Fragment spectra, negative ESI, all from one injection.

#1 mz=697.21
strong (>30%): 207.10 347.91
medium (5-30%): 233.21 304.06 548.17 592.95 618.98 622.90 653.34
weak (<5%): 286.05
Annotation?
Ion formula probably C32H37N6O8S2-. This ion alone may not settle the call. RT = 10.5 min CE 35.

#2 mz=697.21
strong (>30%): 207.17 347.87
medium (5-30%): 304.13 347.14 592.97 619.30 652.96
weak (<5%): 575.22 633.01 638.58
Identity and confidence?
Ion formula probably C32H37N6O8S2-. This ion alone may not settle the call. RT = 9.9 min CE 35.

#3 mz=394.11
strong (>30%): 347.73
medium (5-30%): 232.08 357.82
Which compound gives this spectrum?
Ion formula probably C17H20N3O6S-. This ion alone may not settle the call. RT = 10.7 min CE 35.

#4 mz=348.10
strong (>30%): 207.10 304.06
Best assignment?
[M-H]- of C16H19N3O4S; a weak lead is Ampicillin, CC1(C)SC2C(NC(=O)C(N)c3ccccc3)C(=O)N2C1C(=O)O or something close to it. A better scan would help confirm this. RT = 9.0 min CE 35.
Chance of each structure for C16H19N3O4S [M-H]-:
Ampicillin, CC1(C)SC2C(NC(=O)C(N)c3ccccc3)C(=O)N2C1C(=O)O 0.56
CC1(C)SC2CN(NC(=O)Cc3ccccc3)C(=O)N2C1C(=O)O 0.06
Penicillin T, CC1(C)SC2C(NC(=O)Cc3ccc(N)cc3)C(=O)N2C1C(=O)O 0.06
cephradine, CC1=C(C(=O)O)N2C(=O)C(NC(=O)C(N)C3=CCC=CC3)C2SC1 0.04
something else 0.28

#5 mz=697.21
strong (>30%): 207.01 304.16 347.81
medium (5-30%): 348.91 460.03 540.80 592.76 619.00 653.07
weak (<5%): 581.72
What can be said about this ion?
Ion formula probably C32H37N6O8S2-. This ion alone may not settle the call. RT = 9.0 min CE 35.

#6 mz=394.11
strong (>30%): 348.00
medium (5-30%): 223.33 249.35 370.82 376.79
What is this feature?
Ion formula probably C17H20N3O6S-. This ion alone may not settle the call. RT = 9.8 min CE 35.

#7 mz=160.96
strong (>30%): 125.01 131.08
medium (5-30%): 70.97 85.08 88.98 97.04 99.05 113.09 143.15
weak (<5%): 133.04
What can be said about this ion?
Ion formula probably C6H3Cl2O-. May be an in-source fragment. RT = 11.3 min CE 35.

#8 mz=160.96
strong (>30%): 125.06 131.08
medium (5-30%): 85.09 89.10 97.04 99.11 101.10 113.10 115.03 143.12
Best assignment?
Ion formula probably C6H3Cl2O-. May be an in-source fragment. RT = 10.6 min CE 35.

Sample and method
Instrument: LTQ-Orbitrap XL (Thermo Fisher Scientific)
Sample metadata: a blank or control run
Title: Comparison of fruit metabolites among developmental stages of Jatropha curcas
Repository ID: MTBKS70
